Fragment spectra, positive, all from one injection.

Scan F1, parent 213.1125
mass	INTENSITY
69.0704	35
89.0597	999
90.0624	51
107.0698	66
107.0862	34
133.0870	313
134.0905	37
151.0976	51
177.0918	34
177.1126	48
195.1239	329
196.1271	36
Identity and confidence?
Tentative composition C11H17O4+. Possibly formed in the source. tR 185 s. Energy setting: 20.
Annotated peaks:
  89.0597 C4H9O2+
  107.0698 C4H11O3+
  133.0870 C6H13O3+ loss of C5H4O

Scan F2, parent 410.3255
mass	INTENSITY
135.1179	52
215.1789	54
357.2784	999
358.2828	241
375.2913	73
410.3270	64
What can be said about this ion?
Likely ChenoDeoxyCholic acid, CC(CCC(=O)O)C1CCC2C3C(O)CC4CC(O)CCC4(C)C3CCC12C or a close isomer (C24H40O4, [M+NH4]+). tR 182 s. Energy setting: 20.
Possible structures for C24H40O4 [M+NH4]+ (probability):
  Deoxycholic acid, CC(CCC(=O)O)C1CCC2C3CCC4CC(O)CCC4(C)C3CC(O)C12C (20%)
  Hyodeoxycholic acid, CC(CCC(=O)O)C1CCC2C3CC(O)C4CC(O)CCC4(C)C3CCC12C (12%)
  ChenoDeoxyCholic acid, CC(CCC(=O)O)C1CCC2C3C(O)CC4CC(O)CCC4(C)C3CCC12C (8%)
  11beta,12beta-Dihydroxy-5beta-cholan-24-oic Acid, CC(CCC(=O)O)C1CCC2C3CCC4CCCCC4(C)C3C(O)C(O)C12C (7%)
  CC(CCC(=O)O)C1CCC2C3CCC4CC(O)CCC4(C)C3C(O)CC12C (6%)
  other (47%)
Annotated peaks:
  135.1179 C10H15+
  215.1789 C16H23+
  357.2784 C24H37O2+ loss of 2 H2O + NH3
  375.2913 C24H39O3+ loss of H2O + NH3
  410.3270 precursor

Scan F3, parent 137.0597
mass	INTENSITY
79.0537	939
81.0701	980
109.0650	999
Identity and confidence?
Ion formula C8H9O2+; adduct and structure open. tR 182 s. Energy setting: 20.
Annotated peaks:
  79.0537 C6H7+ loss of C2H2O2
  81.0701 C6H9+ loss of C2O2
  109.0650 C7H9O+ loss of CO

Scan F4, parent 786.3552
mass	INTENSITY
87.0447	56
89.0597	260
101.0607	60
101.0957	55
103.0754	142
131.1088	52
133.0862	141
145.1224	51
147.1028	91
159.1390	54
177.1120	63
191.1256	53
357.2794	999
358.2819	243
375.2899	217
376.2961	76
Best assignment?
Fragments with one fitting formula: 131.1088 C7H15O2+, 89.0597 C4H9O2+, 87.0447 C4H7O2+. The spectrum may be mixed. tR 198 s. Energy setting: 20.

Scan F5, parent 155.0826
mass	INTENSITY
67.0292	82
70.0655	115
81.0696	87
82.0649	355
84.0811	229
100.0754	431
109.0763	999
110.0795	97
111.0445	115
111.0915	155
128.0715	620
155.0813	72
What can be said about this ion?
Likely 1-(cyanomethyl)pyrrolidine-2-carboxylic acid, N#CCN1CCCC1C(=O)O (C7H10N2O2, [M+H]+). Likely class: Carboxylic acids and derivatives. tR 193 s. Energy setting: 20.
Possible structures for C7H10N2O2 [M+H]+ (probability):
  1-(cyanomethyl)pyrrolidine-2-carboxylic acid, N#CCN1CCCC1C(=O)O (71%)
  other (29%)
Annotated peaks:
  67.0292 C3H3N2+ loss of C4H8O2
  70.0655 C4H8N+ pyrrolinium (proline/pyrrolidine immonium)
  81.0696 C6H9+ loss of CH2N2O2
  82.0649 C5H8N+ loss of C2H3NO2
  84.0811 C5H10N+ loss of C2HNO2
  100.0754 C5H10NO+ loss of C2HNO
  109.0763 C6H9N2+ loss of CH2O2
  111.0445 C6H7O2+ loss of CH4N2
  111.0915 C6H11N2+ loss of CO2
  128.0715 C6H10NO2+ loss of HCN
  155.0813 precursor

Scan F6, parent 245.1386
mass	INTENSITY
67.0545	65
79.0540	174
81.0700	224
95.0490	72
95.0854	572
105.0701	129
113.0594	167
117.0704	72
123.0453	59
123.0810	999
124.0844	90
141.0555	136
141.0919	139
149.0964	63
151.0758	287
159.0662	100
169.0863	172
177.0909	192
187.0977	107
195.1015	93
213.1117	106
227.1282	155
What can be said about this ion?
Ion C12H21O5+, likely [M+H]+ of C12H20O5; structure open. tR 187 s. Energy setting: 20.
Annotated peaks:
  67.0545 C5H7+
  79.0540 C6H7+
  81.0700 C6H9+
  95.0490 C6H7O+
  95.0854 C7H11+
  105.0701 C8H9+
  113.0594 C6H9O2+
  117.0704 C9H9+
  123.0453 C7H7O2+
  123.0810 C8H11O+
  141.0555 C7H9O3+
  141.0919 C8H13O2+
  149.0964 C10H13O+ loss of C2H8O4
  151.0758 C9H11O2+ loss of C3H10O3
  159.0662 C7H11O4+ loss of C5H10O
  169.0863 C9H13O3+ loss of C3H8O2
  177.0909 C11H13O2+ loss of CH8O3
  187.0977 C9H15O4+ loss of C3H6O
  195.1015 C11H15O3+ loss of CH6O2
  213.1117 C11H17O4+ loss of CH4O
  227.1282 C12H19O4+ loss of H2O

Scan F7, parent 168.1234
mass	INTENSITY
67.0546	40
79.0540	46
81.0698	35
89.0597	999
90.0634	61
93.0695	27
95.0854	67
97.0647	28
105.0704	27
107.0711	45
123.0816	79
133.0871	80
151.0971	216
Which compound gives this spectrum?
Likely Triethylene glycol, OCCOCCOCCO (C6H14O4, [M+NH4]+). tR 202 s. Energy setting: 20.
Possible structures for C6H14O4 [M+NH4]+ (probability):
  Triethylene glycol, OCCOCCOCCO (80%)
  other (20%)
Annotated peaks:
  79.0540 C6H7+ loss of H11NO4
  89.0597 C4H9O2+ (*CCOCCO)
  107.0711 C4H11O3+ (*OCCOCCO)
  133.0871 C6H13O3+ loss of H2O + NH3
  151.0971 C6H15O4+ loss of NH3

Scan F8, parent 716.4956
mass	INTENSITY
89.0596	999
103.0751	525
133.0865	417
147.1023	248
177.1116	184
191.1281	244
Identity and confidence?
Fragments with one fitting formula: 89.0596 C4H9O2+. Formula candidates: C38H70NO11+ 0.09. The spectrum may be mixed. tR 204 s. Energy setting: 20.

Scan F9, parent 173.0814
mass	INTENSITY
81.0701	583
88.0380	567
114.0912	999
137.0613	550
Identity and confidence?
Tentative composition C8H13O4+. Much of the strong signal is not assigned to this ion. tR 178 s. Energy setting: 20.

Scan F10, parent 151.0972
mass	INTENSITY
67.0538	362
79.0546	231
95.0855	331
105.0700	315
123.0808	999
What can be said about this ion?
Ion formula C6H15O4+; adduct and structure open. This scan alone may not settle the call. Much of the strong signal is not assigned to this ion. The spectrum may be mixed. tR 195 s. Energy setting: 20.

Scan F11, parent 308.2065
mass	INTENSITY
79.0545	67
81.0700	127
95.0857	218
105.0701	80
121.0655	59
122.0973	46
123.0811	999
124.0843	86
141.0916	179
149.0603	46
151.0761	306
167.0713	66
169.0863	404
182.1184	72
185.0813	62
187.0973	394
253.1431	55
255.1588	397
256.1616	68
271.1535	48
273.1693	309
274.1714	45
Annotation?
Ion C14H30NO6+, likely [M+NH4]+ of C14H26O6; structure open. tR 173 s. Energy setting: 20.
Annotated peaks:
  79.0545 C6H7+
  81.0700 C6H9+
  95.0857 C7H11+
  105.0701 C8H9+
  121.0655 C8H9O+
  123.0811 C8H11O+
  141.0916 C8H13O2+
  149.0603 C9H9O2+
  151.0761 C9H11O2+
  167.0713 C9H11O3+
  169.0863 C9H13O3+
  255.1588 C14H23O4+ loss of 2 H2O + NH3
  273.1693 C14H25O5+ loss of H2O + NH3

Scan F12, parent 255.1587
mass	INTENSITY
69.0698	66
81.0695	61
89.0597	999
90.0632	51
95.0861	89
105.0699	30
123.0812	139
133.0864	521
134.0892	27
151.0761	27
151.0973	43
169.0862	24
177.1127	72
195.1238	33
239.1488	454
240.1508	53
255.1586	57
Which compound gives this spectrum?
Tentative composition C14H23O4+. This ion alone may not settle the call. tR 170 s. Energy setting: 20.
Annotated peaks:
  69.0698 C5H9+
  81.0695 C6H9+
  95.0861 C7H11+
  123.0812 C8H11O+
  151.0973 C6H15O4+
  255.1586 precursor

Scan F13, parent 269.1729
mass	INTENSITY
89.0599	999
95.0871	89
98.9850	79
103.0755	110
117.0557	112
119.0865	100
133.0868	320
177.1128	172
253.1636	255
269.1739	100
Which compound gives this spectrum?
Tentative composition C15H25O4+. This ion alone may not settle the call. tR 163 s. Energy setting: 20.
Annotated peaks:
  95.0871 C7H11+
  103.0755 C5H11O2+
  117.0557 C5H9O3+
  119.0865 C9H11+
  269.1739 precursor

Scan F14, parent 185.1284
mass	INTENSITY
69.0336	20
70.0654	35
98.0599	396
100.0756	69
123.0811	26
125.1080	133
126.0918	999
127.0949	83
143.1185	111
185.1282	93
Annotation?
Likely N-[3-(2-oxopyrrolidin-1-yl)propyl]acetamide, CC(=O)NCCCN1CCCC1=O (C9H16N2O2, [M+H]+). tR 202 s. Energy setting: 20.
Possible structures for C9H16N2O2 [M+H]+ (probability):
  N-[3-(2-oxopyrrolidin-1-yl)propyl]acetamide, CC(=O)NCCCN1CCCC1=O (78%)
  other (22%)
Annotated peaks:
  98.0599 C5H8NO+ loss of C4H9NO
  100.0756 C5H10NO+ loss of C4H7NO
  125.1080 C7H13N2+ loss of C2H4O2
  126.0918 C7H12NO+ (*CCCN1CCCC1=O)
  143.1185 C7H15N2O+ loss of C2H2O
  185.1282 precursor

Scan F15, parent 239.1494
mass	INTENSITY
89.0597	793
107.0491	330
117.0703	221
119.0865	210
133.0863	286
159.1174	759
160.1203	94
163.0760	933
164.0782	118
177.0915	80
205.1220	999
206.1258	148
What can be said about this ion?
Ion formula C10H23O6+; adduct and structure open. This scan alone may not settle the call. Much of the strong signal is not assigned to this ion. tR 170 s. Energy setting: 20.

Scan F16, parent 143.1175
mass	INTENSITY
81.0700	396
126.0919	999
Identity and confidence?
Ion C7H15N2O+, likely [M+H]+ of C7H14N2O; structure open. This scan alone may not settle the call. tR 200 s. Energy setting: 20.
Annotated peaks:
  81.0700 C6H9+ loss of CH6N2O
  126.0919 C7H12NO+ loss of NH3

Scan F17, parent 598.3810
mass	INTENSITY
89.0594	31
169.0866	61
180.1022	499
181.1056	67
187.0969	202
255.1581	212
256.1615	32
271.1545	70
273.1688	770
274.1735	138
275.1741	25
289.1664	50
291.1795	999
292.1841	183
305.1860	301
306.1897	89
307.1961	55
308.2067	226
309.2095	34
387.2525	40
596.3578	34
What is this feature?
Formula candidates: C28H56NO12+ 0.36. tR 173 s. Energy setting: 20.

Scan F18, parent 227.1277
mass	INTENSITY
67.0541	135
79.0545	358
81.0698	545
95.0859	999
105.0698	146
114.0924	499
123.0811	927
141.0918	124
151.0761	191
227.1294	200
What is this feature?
Ion C12H19O4+, likely [M+H]+ of C12H18O4; structure open. tR 187 s. Energy setting: 20.
Annotated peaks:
  67.0541 C5H7+
  79.0545 C6H7+
  81.0698 C6H9+
  95.0859 C7H11+
  105.0698 C8H9+
  123.0811 C8H11O+
  141.0918 C8H13O2+ loss of C4H6O2
  151.0761 C9H11O2+ loss of C3H8O2
  227.1294 precursor

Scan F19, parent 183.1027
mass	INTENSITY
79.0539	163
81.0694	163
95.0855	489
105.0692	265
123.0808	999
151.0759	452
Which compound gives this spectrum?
Ion C10H15O3+, likely [M+H]+ of C10H14O3; structure open. tR 168 s. Energy setting: 20.
Annotated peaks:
  79.0539 C6H7+
  81.0694 C6H9+
  95.0855 C7H11+ loss of C3H4O3
  105.0692 C8H9+ loss of C2H6O3
  123.0808 C8H11O+ loss of C2H4O2
  151.0759 C9H11O2+ loss of CH4O

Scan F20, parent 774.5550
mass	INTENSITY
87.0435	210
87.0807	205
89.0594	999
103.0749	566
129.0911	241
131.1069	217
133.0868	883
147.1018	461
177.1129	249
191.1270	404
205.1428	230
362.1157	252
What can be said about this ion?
Fragments with one fitting formula: 89.0594 C4H9O2+, 87.0435 C4H7O2+. tR 189 s. Energy setting: 20.

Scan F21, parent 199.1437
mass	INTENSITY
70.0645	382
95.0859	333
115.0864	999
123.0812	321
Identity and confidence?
Tentative composition C10H19N2O2+. tR 190 s. Energy setting: 20.
Annotated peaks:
  70.0645 C4H8N+
  95.0859 C7H11+
  115.0864 C5H11N2O+ loss of C5H8O
  123.0812 C8H11O+ loss of C2H8N2O

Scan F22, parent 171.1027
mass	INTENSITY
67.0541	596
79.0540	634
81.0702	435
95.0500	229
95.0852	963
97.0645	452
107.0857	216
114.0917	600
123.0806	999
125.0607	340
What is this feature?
Ion C9H15O3+, likely [M+H]+ of C9H14O3; structure open. tR 191 s. Energy setting: 20.
Annotated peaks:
  67.0541 C5H7+
  79.0540 C6H7+ loss of C3H8O3
  81.0702 C6H9+ loss of C3H6O3
  95.0500 C6H7O+ loss of C3H8O2
  95.0852 C7H11+ loss of C2H4O3
  97.0645 C6H9O+ loss of C3H6O2
  107.0857 C8H11+ loss of CH2O2 + H2O
  123.0806 C8H11O+ loss of CH4O2
  125.0607 C7H9O2+ loss of C2H6O

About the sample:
Source: Homo sapiens
Acquired on: Bruker Impact II QqTOF
Preparation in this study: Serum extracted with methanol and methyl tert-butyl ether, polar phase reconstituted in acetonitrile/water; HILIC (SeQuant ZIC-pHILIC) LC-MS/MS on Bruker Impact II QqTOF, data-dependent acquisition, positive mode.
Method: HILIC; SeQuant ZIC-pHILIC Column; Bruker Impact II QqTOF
Clinical group: compensated NAFLD-related cirrhosis
Material: serum
This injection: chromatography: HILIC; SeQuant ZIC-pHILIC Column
Study: Cirrhosis-related metabolomics study
